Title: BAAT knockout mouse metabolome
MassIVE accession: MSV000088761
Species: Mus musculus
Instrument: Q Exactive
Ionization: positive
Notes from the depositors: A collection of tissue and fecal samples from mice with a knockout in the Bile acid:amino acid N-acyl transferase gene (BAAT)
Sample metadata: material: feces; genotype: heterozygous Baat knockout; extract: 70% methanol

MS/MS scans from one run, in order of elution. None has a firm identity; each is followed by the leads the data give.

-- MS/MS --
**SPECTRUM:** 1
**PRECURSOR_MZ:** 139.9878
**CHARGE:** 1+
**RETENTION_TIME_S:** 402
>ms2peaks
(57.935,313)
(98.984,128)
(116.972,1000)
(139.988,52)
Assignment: Likely inorganic or metal-containing ion. Estimated probability 0.80.

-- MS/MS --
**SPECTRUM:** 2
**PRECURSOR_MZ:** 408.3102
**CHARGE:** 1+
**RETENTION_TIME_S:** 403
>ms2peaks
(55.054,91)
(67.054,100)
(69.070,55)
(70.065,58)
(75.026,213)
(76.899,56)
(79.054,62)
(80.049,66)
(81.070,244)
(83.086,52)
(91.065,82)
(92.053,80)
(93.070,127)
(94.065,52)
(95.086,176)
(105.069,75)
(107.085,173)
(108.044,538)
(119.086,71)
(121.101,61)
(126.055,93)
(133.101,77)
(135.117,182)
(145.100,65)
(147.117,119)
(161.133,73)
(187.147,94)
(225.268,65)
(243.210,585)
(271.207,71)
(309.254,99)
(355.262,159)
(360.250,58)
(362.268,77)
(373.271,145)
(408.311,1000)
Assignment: The ion is C24H42NO4+. This scan alone may not settle the call. Estimated probability 0.98.

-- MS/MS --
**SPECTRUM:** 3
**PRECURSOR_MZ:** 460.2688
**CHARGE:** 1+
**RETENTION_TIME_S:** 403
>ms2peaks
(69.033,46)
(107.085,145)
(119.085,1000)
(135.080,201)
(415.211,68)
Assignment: Ion formula probably C26H38NO6+. This scan alone may not settle the call. Estimated probability 0.69.
